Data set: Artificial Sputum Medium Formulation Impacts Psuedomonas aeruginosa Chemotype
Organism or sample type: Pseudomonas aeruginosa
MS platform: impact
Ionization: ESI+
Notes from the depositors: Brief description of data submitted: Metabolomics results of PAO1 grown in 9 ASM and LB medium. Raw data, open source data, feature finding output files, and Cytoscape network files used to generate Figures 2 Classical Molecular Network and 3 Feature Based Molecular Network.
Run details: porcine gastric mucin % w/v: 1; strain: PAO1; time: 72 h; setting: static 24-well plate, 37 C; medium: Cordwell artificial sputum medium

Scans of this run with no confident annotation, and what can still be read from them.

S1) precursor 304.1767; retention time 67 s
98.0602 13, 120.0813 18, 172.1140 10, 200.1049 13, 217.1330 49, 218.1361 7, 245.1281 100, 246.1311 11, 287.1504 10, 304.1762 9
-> [M+H]+ of C15H21N5O2; probably N=C(N)NCCCC1NC(=O)C(Cc2ccccc2)NC1=O or a near isomer. Likely class: Carboxylic acids and derivatives.
Structure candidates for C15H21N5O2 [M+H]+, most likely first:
- N=C(N)NCCCC1NC(=O)C(Cc2ccccc2)NC1=O: 76%
- none of these: 24%
Peak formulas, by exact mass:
- 304.1762: C15H22N5O2+ precursor
- 287.1504: C15H19N4O2+ loss of NH3
- 245.1281: C14H17N2O2+ loss of CH5N3
- 217.1330: C13H17N2O+ loss of C2H5N3O
- 120.0813: C8H10N+ loss of C7H12N4O2
- 98.0602: C5H8NO+

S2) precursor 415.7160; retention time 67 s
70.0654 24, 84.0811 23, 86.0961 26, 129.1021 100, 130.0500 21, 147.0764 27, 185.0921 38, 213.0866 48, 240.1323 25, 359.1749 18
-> Fragments with one fitting formula: 130.0500 C5H8NO3+, 86.0961 C5H12N+, 84.0811 C5H10N+, 70.0654 C4H8N+. Possible markers: 86.0961 (leucine or isoleucine immonium), 84.0811 (lysine or pipecolate immonium), 70.0654 (proline immonium).

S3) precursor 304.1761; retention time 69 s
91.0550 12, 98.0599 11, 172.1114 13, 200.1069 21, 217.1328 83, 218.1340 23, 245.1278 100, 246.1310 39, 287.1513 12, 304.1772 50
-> [M+H]+ of C15H21N5O2; probably N=C(N)NCCCC1NC(=O)C(Cc2ccccc2)NC1=O or a near isomer. Likely class: Carboxylic acids and derivatives.
Structure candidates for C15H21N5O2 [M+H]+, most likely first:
- N=C(N)NCCCC1NC(=O)C(Cc2ccccc2)NC1=O: 76%
- none of these: 24%
Peak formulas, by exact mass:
- 304.1772: C15H22N5O2+ precursor
- 245.1278: C14H17N2O2+ loss of CH5N3
- 217.1328: C13H17N2O+ loss of C2H5N3O
- 200.1069: C13H14NO+ loss of C2H8N4O
- 172.1114: C12H14N+ loss of C3H8N4O2
- 98.0599: C5H8NO+
- 91.0550: C7H7+

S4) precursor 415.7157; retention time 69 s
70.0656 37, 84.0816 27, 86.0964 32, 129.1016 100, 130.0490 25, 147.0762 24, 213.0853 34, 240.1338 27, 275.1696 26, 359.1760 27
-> Fragments with one fitting formula: 130.0490 C5H8NO3+, 86.0964 C5H12N+, 84.0816 C5H10N+, 70.0656 C4H8N+. Possible markers: 86.0964 (leucine or isoleucine immonium), 84.0816 (lysine or pipecolate immonium), 70.0656 (proline immonium).

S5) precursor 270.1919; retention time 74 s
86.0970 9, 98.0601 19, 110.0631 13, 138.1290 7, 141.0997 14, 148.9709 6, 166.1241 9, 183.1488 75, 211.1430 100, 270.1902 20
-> Tentatively cyclo(L-Leu-Arg), CC(C)CC1NC(=O)C(CCCNC(=N)N)NC1=O or a related isomer (C12H23N5O2, [M+H]+). Likely class: Carboxylic acids and derivatives.
Structure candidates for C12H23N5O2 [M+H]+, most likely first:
- cyclo(L-Leu-Arg), CC(C)CC1NC(=O)C(CCCNC(=N)N)NC1=O: 59%
- CCC(C)C1NC(=O)C(CCCNC(=N)N)NC1=O (in silico): 5%
- none of these: 36%
Peak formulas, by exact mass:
- 270.1902: C12H24N5O2+ precursor
- 211.1430: C11H19N2O2+ loss of CH5N3
- 183.1488: C10H19N2O+ loss of C2H5N3O
- 98.0601: C5H8NO+ loss of C7H16N4O
- 86.0970: C5H12N+ loss of C7H12N4O2

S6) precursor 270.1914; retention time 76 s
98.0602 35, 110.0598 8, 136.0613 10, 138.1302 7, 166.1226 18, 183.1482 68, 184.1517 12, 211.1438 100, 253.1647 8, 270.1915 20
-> Tentatively cyclo(L-Leu-Arg), CC(C)CC1NC(=O)C(CCCNC(=N)N)NC1=O or a related isomer (C12H23N5O2, [M+H]+). Likely class: Carboxylic acids and derivatives.
Structure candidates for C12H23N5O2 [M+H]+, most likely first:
- cyclo(L-Leu-Arg), CC(C)CC1NC(=O)C(CCCNC(=N)N)NC1=O: 43%
- CCC(C)C1NC(=O)C(CCCNC(=N)N)NC1=O (in silico): 6%
- none of these: 51%
Peak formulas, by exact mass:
- 270.1915: C12H24N5O2+ precursor
- 253.1647: C12H21N4O2+ loss of NH3
- 211.1438: C11H19N2O2+ loss of CH5N3
- 183.1482: C10H19N2O+ loss of C2H5N3O
- 166.1226: C10H16NO+ loss of C2H8N4O
- 136.0613: C5H6N5+ loss of C7H18O2
- 110.0598: C6H8NO+ loss of C6H16N4O
- 98.0602: C5H8NO+ loss of C7H16N4O

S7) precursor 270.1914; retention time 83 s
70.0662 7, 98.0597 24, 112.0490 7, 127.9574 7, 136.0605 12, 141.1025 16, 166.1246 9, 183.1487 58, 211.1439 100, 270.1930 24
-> C12H24N5O2+; most likely C12H23N5O2 as [M+H]+. No structure assigned.
Structure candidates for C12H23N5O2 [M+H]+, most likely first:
- cyclo(L-Leu-Arg), CC(C)CC1NC(=O)C(CCCNC(=N)N)NC1=O: 39%
- CCC(C)C1NC(=O)C(CCCNC(=N)N)NC1=O (in silico): 5%
- none of these: 56%
Peak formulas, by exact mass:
- 270.1930: C12H24N5O2+ precursor
- 211.1439: C11H19N2O2+ loss of CH5N3
- 183.1487: C10H19N2O+ loss of C2H5N3O
- 141.1025: C7H13N2O+ loss of C5H11N3O
- 136.0605: C5H6N5+ loss of C7H18O2
- 112.0490: C4H6N3O+ loss of C8H18N2O
- 98.0597: C5H8NO+ loss of C7H16N4O

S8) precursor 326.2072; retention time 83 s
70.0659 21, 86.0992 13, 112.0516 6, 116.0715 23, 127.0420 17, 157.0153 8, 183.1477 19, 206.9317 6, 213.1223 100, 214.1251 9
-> C16H28N3O4+; most likely C16H27N3O4 as [M+H]+. No structure assigned.
Structure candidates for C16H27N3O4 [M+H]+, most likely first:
- Ile-Pro-Pro, CCC(C)C(N)C(=O)N1CCCC1C(=O)N1CCCC1C(=O)O: 35%
- Leu-Pro-Pro, CC(C)CC(N)C(=O)N1CCCC1C(=O)N1CCCC1C(=O)O: 31%
- none of these: 34%
Peak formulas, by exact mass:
- 213.1223: C10H17N2O3+ loss of C6H11NO
- 183.1477: C10H19N2O+ loss of C6H9NO3
- 127.0420: C9H5N+•
- 70.0659: C4H8N+

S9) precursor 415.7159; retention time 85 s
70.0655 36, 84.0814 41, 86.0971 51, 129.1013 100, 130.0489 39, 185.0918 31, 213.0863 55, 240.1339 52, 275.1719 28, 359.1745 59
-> Fragments with one fitting formula: 130.0489 C5H8NO3+, 86.0971 C5H12N+, 84.0814 C5H10N+, 70.0655 C4H8N+. Possible markers: 86.0971 (leucine or isoleucine immonium), 84.0814 (lysine or pipecolate immonium), 70.0655 (proline immonium).

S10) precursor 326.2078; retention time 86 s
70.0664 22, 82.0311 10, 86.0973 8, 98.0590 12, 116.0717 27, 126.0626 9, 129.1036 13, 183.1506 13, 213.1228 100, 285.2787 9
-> Best ion formula, uncertain: C16H28N3O4+.
Structure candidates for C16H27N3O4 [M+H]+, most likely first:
- Ile-Pro-Pro, CCC(C)C(N)C(=O)N1CCCC1C(=O)N1CCCC1C(=O)O: 35%
- Leu-Pro-Pro, CC(C)CC(N)C(=O)N1CCCC1C(=O)N1CCCC1C(=O)O: 16%
- none of these: 49%
Peak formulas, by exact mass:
- 213.1228: C10H17N2O3+ loss of C6H11NO
- 98.0590: C5H8NO+
- 86.0973: C5H12N+

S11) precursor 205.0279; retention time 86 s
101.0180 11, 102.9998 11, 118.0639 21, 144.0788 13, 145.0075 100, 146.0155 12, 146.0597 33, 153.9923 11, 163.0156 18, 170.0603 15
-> Probably not a sample metabolite as such: calcium adduct ion, CaC8H9N2O2+.

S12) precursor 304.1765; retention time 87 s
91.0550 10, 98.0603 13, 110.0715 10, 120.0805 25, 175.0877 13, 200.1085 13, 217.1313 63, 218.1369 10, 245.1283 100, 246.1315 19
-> [M+H]+ of C15H21N5O2; probably N=C(N)NCCCC1NC(=O)C(Cc2ccccc2)NC1=O or a near isomer.
Structure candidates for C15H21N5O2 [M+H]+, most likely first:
- N=C(N)NCCCC1NC(=O)C(Cc2ccccc2)NC1=O: 76%
- none of these: 24%
Peak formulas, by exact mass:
- 245.1283: C14H17N2O2+ loss of CH5N3
- 120.0805: C8H10N+ loss of C7H12N4O2
- 110.0715: C5H8N3+ loss of C10H14N2O2
- 98.0603: C5H8NO+
- 91.0550: C7H7+

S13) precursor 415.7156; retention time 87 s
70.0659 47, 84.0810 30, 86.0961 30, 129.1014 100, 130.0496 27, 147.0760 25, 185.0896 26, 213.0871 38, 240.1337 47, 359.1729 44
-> Fragments with one fitting formula: 130.0496 C5H8NO3+, 86.0961 C5H12N+, 84.0810 C5H10N+, 70.0659 C4H8N+. Possible markers: 86.0961 (leucine or isoleucine immonium), 84.0810 (lysine or pipecolate immonium), 70.0659 (proline immonium).

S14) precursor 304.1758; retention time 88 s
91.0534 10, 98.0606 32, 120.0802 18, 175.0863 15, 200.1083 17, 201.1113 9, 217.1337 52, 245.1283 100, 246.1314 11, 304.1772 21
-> [M+H]+ of C15H21N5O2; probably N=C(N)NCCCC1NC(=O)C(Cc2ccccc2)NC1=O or a near isomer. Likely class: Carboxylic acids and derivatives.
Structure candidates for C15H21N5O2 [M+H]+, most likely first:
- N=C(N)NCCCC1NC(=O)C(Cc2ccccc2)NC1=O: 76%
- none of these: 24%
Peak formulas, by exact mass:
- 304.1772: C15H22N5O2+ precursor
- 245.1283: C14H17N2O2+ loss of CH5N3
- 217.1337: C13H17N2O+ loss of C2H5N3O
- 201.1113: C11H13N4+ loss of C4H9NO2
- 175.0863: C10H11N2O+ loss of C5H11N3O
- 120.0802: C8H10N+ loss of C7H12N4O2
- 98.0606: C5H8NO+
- 91.0534: C7H7+

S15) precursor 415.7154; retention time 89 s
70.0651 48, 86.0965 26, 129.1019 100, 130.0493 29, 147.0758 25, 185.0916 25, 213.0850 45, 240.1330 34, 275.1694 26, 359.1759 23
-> Fragments with one fitting formula: 130.0493 C5H8NO3+, 86.0965 C5H12N+, 70.0651 C4H8N+. Possible markers: 86.0965 (leucine or isoleucine immonium), 70.0651 (proline immonium).

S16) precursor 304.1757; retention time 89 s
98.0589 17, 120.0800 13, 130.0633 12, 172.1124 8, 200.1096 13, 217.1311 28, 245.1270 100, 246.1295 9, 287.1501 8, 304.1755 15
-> [M+H]+ of C15H21N5O2; probably N=C(N)NCCCC1NC(=O)C(Cc2ccccc2)NC1=O or a near isomer. Likely class: Carboxylic acids and derivatives.
Structure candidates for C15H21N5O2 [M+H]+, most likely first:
- N=C(N)NCCCC1NC(=O)C(Cc2ccccc2)NC1=O: 72%
- none of these: 28%
Peak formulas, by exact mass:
- 304.1755: C15H22N5O2+ precursor
- 287.1501: C15H19N4O2+ loss of NH3
- 245.1270: C14H17N2O2+ loss of CH5N3
- 172.1124: C12H14N+ loss of C3H8N4O2
- 130.0633: C9H8N+ loss of C6H14N4O2
- 120.0800: C8H10N+ loss of C7H12N4O2
- 98.0589: C5H8NO+

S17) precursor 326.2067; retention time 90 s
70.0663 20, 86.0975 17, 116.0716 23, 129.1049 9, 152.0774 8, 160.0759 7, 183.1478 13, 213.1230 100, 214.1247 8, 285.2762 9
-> Tentatively Ile-Pro-Pro, CCC(C)C(N)C(=O)N1CCCC1C(=O)N1CCCC1C(=O)O or a related isomer (C16H27N3O4, [M+H]+). Likely class: Polypeptides.
Structure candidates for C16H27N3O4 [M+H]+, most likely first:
- Ile-Pro-Pro, CCC(C)C(N)C(=O)N1CCCC1C(=O)N1CCCC1C(=O)O: 34%
- Leu-Pro-Pro, CC(C)CC(N)C(=O)N1CCCC1C(=O)N1CCCC1C(=O)O: 30%
- none of these: 36%
Peak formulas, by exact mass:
- 213.1230: C10H17N2O3+ loss of C6H11NO
- 183.1478: C10H19N2O+ loss of C6H9NO3
- 160.0759: C10H10NO+ loss of C6H18N2O3

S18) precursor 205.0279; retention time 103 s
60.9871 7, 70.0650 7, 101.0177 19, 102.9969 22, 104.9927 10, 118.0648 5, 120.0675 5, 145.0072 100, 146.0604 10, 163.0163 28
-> Best ion formula, uncertain: C14H5O2+. Possibly formed in the source.

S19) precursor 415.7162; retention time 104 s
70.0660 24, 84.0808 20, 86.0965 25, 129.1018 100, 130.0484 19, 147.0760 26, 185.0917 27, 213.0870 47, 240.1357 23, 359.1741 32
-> Fragments with one fitting formula: 86.0965 C5H12N+, 84.0808 C5H10N+, 70.0660 C4H8N+. Possible markers: 86.0965 (leucine or isoleucine immonium), 84.0808 (lysine or pipecolate immonium), 70.0660 (proline immonium).

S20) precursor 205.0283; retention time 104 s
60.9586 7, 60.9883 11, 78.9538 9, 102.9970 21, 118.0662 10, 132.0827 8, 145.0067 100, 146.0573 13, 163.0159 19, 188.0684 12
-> Best ion formula, uncertain: C14H5O2+. Possibly formed in the source.

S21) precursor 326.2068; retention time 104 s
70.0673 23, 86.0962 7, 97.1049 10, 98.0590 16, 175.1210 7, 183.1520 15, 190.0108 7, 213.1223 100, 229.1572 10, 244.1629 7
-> C16H28N3O4+; most likely C16H27N3O4 as [M+H]+. No structure assigned.
Structure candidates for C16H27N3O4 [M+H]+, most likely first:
- Ile-Pro-Pro, CCC(C)C(N)C(=O)N1CCCC1C(=O)N1CCCC1C(=O)O: 32%
- Leu-Pro-Pro, CC(C)CC(N)C(=O)N1CCCC1C(=O)N1CCCC1C(=O)O: 30%
- none of these: 38%
Peak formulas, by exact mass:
- 244.1629: C11H22N3O3+ loss of C5H6O
- 213.1223: C10H17N2O3+ loss of C6H11NO
- 175.1210: C11H15N2+ loss of C5H13NO4
- 98.0590: C5H8NO+
- 86.0962: C5H12N+

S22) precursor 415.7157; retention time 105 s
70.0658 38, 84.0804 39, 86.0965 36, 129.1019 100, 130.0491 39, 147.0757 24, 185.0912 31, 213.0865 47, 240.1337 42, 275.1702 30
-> Fragments with one fitting formula: 130.0491 C5H8NO3+, 86.0965 C5H12N+, 84.0804 C5H10N+, 70.0658 C4H8N+. Possible markers: 86.0965 (leucine or isoleucine immonium), 84.0804 (lysine or pipecolate immonium), 70.0658 (proline immonium).

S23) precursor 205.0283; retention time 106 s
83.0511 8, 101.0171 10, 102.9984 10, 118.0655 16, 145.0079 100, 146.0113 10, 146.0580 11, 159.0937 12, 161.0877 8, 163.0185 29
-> Best ion formula, uncertain: C14H5O2+. Possibly formed in the source.

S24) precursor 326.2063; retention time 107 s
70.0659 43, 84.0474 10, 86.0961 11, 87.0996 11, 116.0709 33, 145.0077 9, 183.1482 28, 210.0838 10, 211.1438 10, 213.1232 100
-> Tentatively Ile-Pro-Pro, CCC(C)C(N)C(=O)N1CCCC1C(=O)N1CCCC1C(=O)O or a related isomer (C16H27N3O4, [M+H]+). Likely class: Polypeptides.
Structure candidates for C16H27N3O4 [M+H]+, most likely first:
- Ile-Pro-Pro, CCC(C)C(N)C(=O)N1CCCC1C(=O)N1CCCC1C(=O)O: 33%
- Leu-Pro-Pro, CC(C)CC(N)C(=O)N1CCCC1C(=O)N1CCCC1C(=O)O: 30%
- none of these: 37%
Peak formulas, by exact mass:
- 213.1232: C10H17N2O3+ loss of C6H11NO
- 211.1438: C11H19N2O2+ loss of C5H9NO2
- 183.1482: C10H19N2O+ loss of C6H9NO3
- 116.0709: C5H10NO2+
- 86.0961: C5H12N+
- 70.0659: C4H8N+

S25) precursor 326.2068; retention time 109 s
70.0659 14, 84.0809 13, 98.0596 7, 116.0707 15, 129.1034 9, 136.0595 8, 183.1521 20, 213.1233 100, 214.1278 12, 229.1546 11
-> Best ion formula, uncertain: C16H28N3O4+.
Structure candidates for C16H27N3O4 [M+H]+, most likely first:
- Ile-Pro-Pro, CCC(C)C(N)C(=O)N1CCCC1C(=O)N1CCCC1C(=O)O: 35%
- Leu-Pro-Pro, CC(C)CC(N)C(=O)N1CCCC1C(=O)N1CCCC1C(=O)O: 20%
- none of these: 45%
Peak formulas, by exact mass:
- 229.1546: C11H21N2O3+ loss of C5H7NO
- 213.1233: C10H17N2O3+ loss of C6H11NO
- 136.0595: C4H10NO4+ loss of C12H18N2
- 116.0707: C5H10NO2+
- 98.0596: C5H8NO+
- 84.0809: C5H10N+
- 70.0659: C4H8N+

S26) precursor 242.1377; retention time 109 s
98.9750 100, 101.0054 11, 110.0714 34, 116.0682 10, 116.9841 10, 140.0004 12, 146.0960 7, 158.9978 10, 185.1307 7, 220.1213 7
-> Unassigned.

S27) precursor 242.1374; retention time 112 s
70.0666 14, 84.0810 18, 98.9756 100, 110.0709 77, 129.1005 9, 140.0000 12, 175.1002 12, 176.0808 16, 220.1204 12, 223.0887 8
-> Fragments with one fitting formula: 84.0810 C5H10N+. Possible markers: 84.0810 (lysine or pipecolate immonium).

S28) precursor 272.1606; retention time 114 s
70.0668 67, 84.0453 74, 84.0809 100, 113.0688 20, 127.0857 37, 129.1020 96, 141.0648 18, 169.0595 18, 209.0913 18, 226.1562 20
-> Best ion formula, uncertain: C12H22N3O4+.
Peak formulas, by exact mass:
- 209.0913: C10H13N2O3+ loss of C2H9NO
- 169.0595: C7H9N2O3+ loss of C5H13NO
- 141.0648: C6H9N2O2+ loss of C6H13NO2
- 129.1020: C6H13N2O+ loss of C6H9NO3
- 127.0857: C6H11N2O+ loss of C6H11NO3
- 84.0809: C5H10N+ loss of C7H12N2O4

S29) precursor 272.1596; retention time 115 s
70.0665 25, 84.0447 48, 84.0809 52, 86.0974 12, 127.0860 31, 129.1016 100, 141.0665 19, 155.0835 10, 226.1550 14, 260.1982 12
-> Best ion formula, uncertain: C12H22N3O4+.
Peak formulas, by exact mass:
- 226.1550: C11H20N3O2+ loss of CH2O2
- 141.0665: C6H9N2O2+ loss of C6H13NO2
- 129.1016: C6H13N2O+ loss of C6H9NO3
- 127.0860: C6H11N2O+ loss of C6H11NO3
- 84.0809: C5H10N+ loss of C7H12N2O4
- 84.0447: C4H6NO+ loss of C8H16N2O3

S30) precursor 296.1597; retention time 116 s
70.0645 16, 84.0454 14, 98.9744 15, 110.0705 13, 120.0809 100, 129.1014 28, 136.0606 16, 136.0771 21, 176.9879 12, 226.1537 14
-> Best ion formula, uncertain: C14H22N3O4+. This scan alone may not settle the call.
Peak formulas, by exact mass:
- 226.1537: C11H20N3O2+ loss of C3H2O2
- 136.0606: C4H10NO4+ loss of C10H12N2
- 129.1014: C6H13N2O+ loss of C8H9NO3
- 120.0809: C8H10N+ loss of C6H12N2O4
- 110.0705: C5H8N3+ loss of C9H14O4
- 70.0645: C4H8N+

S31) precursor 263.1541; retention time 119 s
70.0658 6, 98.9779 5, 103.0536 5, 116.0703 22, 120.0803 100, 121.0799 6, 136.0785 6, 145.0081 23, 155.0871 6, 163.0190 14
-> Fragments with one fitting formula: 116.0703 C5H10NO2+, 103.0536 C8H7+, 70.0658 C4H8N+. Ranked ion formulas (unconfirmed): C18H19N2+ 0.19.

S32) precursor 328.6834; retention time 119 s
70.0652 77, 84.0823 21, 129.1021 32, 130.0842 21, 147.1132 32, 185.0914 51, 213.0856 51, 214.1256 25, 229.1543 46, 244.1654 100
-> Fragments with one fitting formula: 70.0652 C4H8N+. Possible markers: 70.0652 (proline immonium).

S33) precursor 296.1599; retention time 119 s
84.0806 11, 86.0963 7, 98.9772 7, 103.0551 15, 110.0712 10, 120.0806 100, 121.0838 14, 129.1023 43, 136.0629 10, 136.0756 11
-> Best ion formula, uncertain: C14H22N3O4+. This scan alone may not settle the call.
Peak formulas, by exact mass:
- 136.0756: C8H10NO+ loss of C6H12N2O3
- 136.0629: C7H8N2O+•
- 129.1023: C6H13N2O+ loss of C8H9NO3
- 120.0806: C8H10N+ loss of C6H12N2O4
- 110.0712: C5H8N3+ loss of C9H14O4
- 86.0963: C5H12N+
- 84.0806: C5H10N+

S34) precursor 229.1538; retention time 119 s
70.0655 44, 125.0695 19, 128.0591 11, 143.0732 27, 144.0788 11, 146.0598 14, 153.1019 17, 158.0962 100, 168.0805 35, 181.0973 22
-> C11H21N2O3+; most likely C11H20N2O3 as [M+H]+. No structure assigned. Likely class: Carboxylic acids and derivatives. This scan alone may not settle the call.
Peak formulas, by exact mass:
- 181.0973: C9H13N2O2+ loss of C2H8O
- 158.0962: C11H12N+ loss of H9NO3
- 153.1019: C8H13N2O+ loss of C3H8O2
- 143.0732: C10H9N+•
- 125.0695: C6H9N2O+ loss of C5H12O2
- 70.0655: C4H8N+ loss of C7H13NO3
